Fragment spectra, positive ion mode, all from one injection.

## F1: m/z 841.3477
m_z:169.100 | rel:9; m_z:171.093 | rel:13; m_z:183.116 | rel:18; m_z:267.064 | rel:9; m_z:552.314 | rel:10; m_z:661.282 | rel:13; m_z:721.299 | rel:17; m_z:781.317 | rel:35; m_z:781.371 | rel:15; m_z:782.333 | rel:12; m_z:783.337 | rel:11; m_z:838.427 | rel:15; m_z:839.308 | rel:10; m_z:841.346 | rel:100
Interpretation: Ion formula probably C38H58NaO19+. This scan alone may not settle the call. Eluted at 5.0 min.

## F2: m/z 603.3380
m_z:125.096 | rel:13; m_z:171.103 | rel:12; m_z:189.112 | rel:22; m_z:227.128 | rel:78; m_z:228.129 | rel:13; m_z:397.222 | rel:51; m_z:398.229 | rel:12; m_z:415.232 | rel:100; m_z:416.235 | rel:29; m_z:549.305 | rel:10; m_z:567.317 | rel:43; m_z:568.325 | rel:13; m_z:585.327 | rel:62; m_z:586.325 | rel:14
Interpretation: Ion formula probably C30H51O12+. Eluted at 5.1 min.
Annotated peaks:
125.096 C8H13O+
189.112 C9H17O4+
227.128 C12H19O4+
397.222 C21H33O7+
398.229 C21H34O7+•
415.232 C21H35O8+
549.305 C30H45O9+ (3 H2O lost)
567.317 C30H47O10+ (2 H2O lost)
568.325 C30H48O10+•
585.327 C30H49O11+ (H2O lost)

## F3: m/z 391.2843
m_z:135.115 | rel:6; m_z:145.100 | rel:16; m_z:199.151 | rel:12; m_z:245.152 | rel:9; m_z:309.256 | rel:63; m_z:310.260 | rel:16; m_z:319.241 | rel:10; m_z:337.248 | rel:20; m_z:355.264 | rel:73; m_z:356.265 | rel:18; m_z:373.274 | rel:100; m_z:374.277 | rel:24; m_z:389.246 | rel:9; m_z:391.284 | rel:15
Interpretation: Ion formula C24H39O4+; adduct and structure open. This scan alone may not settle the call. Eluted at 4.9 min.
Annotated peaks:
245.152 C16H21O2+
309.256 C23H33+ (CH6O4 lost)
319.241 C24H31+ (H8O4 lost)
355.264 C24H35O2+ (2 H2O lost)
373.274 C24H37O3+ (H2O lost)
391.284 C24H39O4+ (precursor)

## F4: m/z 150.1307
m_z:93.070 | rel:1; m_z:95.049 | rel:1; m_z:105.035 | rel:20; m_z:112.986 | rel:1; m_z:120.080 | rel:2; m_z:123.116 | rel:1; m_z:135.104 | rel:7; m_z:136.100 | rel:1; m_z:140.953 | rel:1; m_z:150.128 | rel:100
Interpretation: No formula scored well. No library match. Eluted at 5.4 min.

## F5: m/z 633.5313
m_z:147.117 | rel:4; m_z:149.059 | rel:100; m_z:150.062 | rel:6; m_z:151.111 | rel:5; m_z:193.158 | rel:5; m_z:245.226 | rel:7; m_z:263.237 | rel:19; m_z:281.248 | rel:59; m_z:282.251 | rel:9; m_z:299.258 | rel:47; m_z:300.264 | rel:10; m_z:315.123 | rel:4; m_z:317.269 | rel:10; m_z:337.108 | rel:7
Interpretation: Ion formula probably C36H73O8+. Eluted at 5.3 min.
Annotated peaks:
147.117 C11H15+
149.059 C9H9O2+
151.111 C10H15O+
193.158 C13H21O+
245.226 C18H29+
263.237 C18H31O+
281.248 C18H33O2+
299.258 C18H35O3+
317.269 C18H37O4+

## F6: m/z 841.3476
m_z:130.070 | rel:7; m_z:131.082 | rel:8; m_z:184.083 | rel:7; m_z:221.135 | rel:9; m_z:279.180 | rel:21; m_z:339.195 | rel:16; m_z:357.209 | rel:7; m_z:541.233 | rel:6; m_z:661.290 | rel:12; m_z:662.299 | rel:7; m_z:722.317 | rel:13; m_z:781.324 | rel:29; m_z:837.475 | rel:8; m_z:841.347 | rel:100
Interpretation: Ion formula probably C38H58NaO19+. This scan alone may not settle the call. Eluted at 4.9 min.
Annotated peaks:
279.180 C13H27O6+
339.195 C22H27O3+
541.233 C19H41O17+
722.317 C36H50O15+•
781.324 C36H54NaO17+ (C2H4O2 lost)
841.347 C38H58NaO19+ (precursor)

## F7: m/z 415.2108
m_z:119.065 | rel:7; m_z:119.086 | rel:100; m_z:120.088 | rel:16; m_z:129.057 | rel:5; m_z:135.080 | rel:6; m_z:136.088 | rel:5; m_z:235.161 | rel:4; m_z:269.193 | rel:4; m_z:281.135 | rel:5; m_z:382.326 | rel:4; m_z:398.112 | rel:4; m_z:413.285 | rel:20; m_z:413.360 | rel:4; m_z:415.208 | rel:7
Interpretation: Likely formula C24H30O6 ([M+H]+, ion C24H31O6+). Eluted at 5.0 min.
Annotated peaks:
119.086 C9H11+
135.080 C9H11O+
415.208 C24H31O6+ (precursor)
Possible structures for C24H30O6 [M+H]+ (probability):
20% Austinoneol, C=C1C2(C)CC3=C(C)C4(C=CC(=O)OC4(C)C)CCC3(C)C1(C(=O)OC)C(=O)C2O
80% something else

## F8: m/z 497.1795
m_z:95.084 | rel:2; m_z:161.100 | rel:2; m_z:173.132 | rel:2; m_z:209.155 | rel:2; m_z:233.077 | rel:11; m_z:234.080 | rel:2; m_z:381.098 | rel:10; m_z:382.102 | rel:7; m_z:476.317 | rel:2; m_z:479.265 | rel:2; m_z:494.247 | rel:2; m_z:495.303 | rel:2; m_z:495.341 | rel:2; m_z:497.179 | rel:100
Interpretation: Ion formula probably C25H30NaO9+. This scan alone may not settle the call. Eluted at 5.0 min.

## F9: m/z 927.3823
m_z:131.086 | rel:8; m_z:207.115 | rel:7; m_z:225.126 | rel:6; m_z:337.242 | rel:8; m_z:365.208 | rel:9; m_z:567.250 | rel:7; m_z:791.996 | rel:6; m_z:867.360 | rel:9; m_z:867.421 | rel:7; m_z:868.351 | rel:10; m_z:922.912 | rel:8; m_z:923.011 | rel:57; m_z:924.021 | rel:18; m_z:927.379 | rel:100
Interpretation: Losses from the precursor: C2H4O2 to 867.360. No formula scored well. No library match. Eluted at 5.1 min.

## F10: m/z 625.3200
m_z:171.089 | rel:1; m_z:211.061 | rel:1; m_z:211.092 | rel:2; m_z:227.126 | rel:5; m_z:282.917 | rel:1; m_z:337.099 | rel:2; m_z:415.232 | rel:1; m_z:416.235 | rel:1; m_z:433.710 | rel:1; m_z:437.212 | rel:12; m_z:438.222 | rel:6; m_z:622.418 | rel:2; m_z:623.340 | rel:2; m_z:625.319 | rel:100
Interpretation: Ion formula probably C30H50NaO12+. This scan alone may not settle the call. Eluted at 5.1 min.
Annotated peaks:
227.126 C10H20NaO4+
437.212 C21H34NaO8+
625.319 C30H50NaO12+ (precursor)
Possible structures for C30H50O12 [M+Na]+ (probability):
14% CC(CC(=O)O)OC1OC(COC(=O)C(C)(C)C)C(OC(=O)C(C)(C)C)C(OC(=O)C(C)(C)C)C1OC(=O)C(C)(C)C
86% something else

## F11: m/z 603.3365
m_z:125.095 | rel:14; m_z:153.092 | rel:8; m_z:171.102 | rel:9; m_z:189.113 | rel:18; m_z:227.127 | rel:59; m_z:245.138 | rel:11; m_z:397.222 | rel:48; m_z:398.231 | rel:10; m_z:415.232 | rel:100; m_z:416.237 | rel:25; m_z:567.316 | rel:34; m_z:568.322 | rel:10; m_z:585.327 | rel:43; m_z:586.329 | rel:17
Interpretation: Ion formula probably C30H51O12+. Eluted at 5.1 min.
Annotated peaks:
125.095 C8H13O+
171.102 C9H15O3+
189.113 C9H17O4+
227.127 C12H19O4+
245.138 C12H21O5+
397.222 C21H33O7+
398.231 C21H34O7+•
415.232 C21H35O8+
567.316 C30H47O10+ (2 H2O lost)
585.327 C30H49O11+ (H2O lost)

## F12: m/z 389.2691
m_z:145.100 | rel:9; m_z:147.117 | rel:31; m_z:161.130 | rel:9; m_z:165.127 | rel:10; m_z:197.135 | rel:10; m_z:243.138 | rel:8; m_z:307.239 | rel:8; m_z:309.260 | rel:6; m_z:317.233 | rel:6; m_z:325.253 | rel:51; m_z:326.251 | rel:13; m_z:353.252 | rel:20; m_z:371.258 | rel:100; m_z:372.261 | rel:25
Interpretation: Ion formula C24H37O4+; adduct and structure open. This scan alone may not settle the call. Eluted at 5.0 min.
Annotated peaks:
145.100 C11H13+
147.117 C11H15+
165.127 C11H17O+
243.138 C16H19O2+
325.253 C23H33O+ (CH2O2 + H2O lost)
371.258 C24H35O3+ (H2O lost)
Possible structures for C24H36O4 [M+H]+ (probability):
28% 3,12-Diketocholanic acid, CC(CCC(=O)O)C1CCC2C3CCC4CC(=O)CCC4(C)C3CC(=O)C12C
72% something else

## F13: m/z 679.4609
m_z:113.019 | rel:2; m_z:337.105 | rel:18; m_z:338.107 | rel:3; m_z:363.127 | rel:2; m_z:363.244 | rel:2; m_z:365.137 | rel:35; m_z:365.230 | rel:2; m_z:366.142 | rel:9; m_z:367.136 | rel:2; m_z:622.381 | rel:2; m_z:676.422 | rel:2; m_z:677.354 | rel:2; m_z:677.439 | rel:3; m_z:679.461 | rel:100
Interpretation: Ion formula probably C33H68NaO12+. Another ion of the same compound would help confirm this. Eluted at 5.2 min.

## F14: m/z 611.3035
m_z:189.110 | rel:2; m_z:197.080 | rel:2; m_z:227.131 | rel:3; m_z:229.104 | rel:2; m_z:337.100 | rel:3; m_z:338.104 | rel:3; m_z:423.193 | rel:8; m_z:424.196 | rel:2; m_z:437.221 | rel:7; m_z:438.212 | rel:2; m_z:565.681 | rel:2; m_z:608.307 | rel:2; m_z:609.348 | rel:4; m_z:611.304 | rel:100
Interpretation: Ion formula C29H48NaO12+; adduct and structure open. This scan alone may not settle the call. Eluted at 4.9 min.

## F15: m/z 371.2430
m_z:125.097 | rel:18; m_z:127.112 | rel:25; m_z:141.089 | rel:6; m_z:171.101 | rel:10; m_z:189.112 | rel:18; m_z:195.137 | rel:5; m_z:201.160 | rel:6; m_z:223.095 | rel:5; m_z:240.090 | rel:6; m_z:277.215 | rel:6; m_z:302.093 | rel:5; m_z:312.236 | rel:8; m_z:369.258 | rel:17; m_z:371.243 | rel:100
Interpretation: Ion formula probably C20H35O6+. Eluted at 5.4 min.

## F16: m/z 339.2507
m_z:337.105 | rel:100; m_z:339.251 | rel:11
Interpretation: Ion formula probably C18H36NaO4+. This scan alone may not settle the call. Some main peaks are unassigned, so the spectrum may be mixed. Eluted at 5.3 min.

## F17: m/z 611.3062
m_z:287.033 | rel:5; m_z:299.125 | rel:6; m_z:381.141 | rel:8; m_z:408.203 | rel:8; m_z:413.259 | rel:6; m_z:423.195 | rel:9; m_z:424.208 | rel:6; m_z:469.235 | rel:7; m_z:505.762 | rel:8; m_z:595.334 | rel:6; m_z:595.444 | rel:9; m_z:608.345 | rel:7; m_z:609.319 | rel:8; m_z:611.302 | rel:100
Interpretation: Ion formula probably C29H48NaO12+. This scan alone may not settle the call. Eluted at 4.9 min.

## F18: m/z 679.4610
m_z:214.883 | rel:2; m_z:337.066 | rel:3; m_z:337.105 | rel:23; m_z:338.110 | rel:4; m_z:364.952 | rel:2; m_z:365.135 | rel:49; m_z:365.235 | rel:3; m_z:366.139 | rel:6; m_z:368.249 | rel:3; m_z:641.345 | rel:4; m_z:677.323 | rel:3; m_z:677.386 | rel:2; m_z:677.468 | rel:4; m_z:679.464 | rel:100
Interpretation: Ion formula probably C33H68NaO12+. Another ion of the same compound would help confirm this. Eluted at 5.2 min.

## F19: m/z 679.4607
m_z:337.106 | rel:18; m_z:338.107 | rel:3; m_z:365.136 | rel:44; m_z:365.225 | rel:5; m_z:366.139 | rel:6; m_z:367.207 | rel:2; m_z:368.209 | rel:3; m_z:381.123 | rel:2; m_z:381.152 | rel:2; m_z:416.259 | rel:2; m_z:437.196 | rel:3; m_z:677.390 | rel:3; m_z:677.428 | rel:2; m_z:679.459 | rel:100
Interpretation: Ion formula probably C33H68NaO12+. Another ion of the same compound would help confirm this. Eluted at 5.2 min.

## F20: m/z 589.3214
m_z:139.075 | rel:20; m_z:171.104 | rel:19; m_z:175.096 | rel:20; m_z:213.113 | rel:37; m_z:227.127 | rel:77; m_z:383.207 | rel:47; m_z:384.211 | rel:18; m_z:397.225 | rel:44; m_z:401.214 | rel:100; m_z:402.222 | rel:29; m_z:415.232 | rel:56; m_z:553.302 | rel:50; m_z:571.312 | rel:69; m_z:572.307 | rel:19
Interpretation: Ion formula C29H49O12+; adduct and structure open. Likely class: Glycerolipids. Eluted at 4.9 min.
Annotated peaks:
139.075 C8H11O2+
175.096 C8H15O4+
213.113 C11H17O4+
227.127 C12H19O4+
383.207 C20H31O7+
402.222 C20H34O8+•
415.232 C21H35O8+
553.302 C29H45O10+ (2 H2O lost)
571.312 C29H47O11+ (H2O lost)

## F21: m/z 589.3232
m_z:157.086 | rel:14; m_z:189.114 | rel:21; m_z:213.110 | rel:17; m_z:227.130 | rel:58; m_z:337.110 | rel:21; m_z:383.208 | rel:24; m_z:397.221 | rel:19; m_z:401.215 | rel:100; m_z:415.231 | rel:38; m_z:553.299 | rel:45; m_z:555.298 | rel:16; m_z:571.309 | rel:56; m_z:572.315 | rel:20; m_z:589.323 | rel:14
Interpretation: Ion formula C29H49O12+; adduct and structure open. This scan alone may not settle the call. Eluted at 4.9 min.

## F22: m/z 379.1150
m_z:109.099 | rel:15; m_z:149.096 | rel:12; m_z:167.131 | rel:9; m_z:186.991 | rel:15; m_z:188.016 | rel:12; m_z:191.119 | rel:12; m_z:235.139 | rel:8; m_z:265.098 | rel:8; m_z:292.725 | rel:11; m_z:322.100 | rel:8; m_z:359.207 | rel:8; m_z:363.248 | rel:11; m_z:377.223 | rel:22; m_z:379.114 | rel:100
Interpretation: Ion formula probably C20H20NaO6+. This scan alone may not settle the call. Eluted at 5.0 min.

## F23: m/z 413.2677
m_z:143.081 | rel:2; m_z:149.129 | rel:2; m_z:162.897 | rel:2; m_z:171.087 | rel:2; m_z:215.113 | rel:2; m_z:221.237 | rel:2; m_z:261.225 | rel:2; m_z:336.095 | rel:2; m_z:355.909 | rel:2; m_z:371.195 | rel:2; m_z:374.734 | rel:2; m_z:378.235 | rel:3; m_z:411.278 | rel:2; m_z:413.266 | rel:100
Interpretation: Ion formula probably C24H38NaO4+. This scan alone may not settle the call. Eluted at 4.9 min.

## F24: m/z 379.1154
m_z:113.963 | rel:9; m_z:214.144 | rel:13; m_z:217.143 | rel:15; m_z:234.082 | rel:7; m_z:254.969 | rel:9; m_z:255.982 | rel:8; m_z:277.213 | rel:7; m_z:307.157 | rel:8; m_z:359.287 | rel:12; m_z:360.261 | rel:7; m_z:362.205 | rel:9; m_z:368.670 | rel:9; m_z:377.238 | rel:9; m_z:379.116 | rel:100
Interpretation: Ion formula probably C20H20NaO6+. This scan alone may not settle the call. Eluted at 5.2 min.

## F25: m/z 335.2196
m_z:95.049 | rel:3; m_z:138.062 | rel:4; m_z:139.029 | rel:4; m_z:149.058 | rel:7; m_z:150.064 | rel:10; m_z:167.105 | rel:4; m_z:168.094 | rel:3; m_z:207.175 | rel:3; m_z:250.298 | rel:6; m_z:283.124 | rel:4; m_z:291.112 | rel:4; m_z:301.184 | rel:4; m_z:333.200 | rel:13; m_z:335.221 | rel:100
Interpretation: Ion formula probably C18H32NaO4+. Eluted at 5.1 min.

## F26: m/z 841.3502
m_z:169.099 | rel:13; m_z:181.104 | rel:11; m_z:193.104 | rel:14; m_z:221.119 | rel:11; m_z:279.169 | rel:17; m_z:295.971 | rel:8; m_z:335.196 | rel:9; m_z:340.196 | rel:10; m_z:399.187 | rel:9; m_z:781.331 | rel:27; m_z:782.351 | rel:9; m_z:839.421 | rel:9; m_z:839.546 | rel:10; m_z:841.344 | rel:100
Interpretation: Ion formula probably C38H58NaO19+. This scan alone may not settle the call. Eluted at 5.0 min.

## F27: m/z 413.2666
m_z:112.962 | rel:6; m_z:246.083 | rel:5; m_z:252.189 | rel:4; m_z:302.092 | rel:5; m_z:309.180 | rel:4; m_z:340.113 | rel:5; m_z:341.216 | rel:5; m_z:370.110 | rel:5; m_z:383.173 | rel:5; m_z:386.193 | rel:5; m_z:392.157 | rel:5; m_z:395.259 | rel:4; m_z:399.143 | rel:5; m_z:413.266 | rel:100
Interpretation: Ion formula probably C24H38NaO4+. This scan alone may not settle the call. Eluted at 5.0 min.

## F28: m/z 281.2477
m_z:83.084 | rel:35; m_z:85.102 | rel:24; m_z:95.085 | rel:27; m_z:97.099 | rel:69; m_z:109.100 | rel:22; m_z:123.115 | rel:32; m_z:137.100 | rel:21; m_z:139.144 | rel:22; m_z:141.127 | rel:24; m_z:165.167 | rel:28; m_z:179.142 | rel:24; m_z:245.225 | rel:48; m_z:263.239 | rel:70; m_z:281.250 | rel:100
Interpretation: By mass alone: 95.085 C7H11+, 85.102 C6H13+. No formula scored well. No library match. Eluted at 5.4 min.

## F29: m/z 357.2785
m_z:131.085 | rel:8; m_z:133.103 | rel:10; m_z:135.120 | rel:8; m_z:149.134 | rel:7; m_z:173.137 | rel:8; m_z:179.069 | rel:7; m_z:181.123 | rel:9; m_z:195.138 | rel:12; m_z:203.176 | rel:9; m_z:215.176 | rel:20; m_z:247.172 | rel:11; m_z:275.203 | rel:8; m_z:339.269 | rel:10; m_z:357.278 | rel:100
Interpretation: Ion formula C24H37O2+; adduct and structure open. Eluted at 5.2 min.

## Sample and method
Source: Homo sapiens
Acquired on: maXis
Material: feces
Study: Danone fermentation study
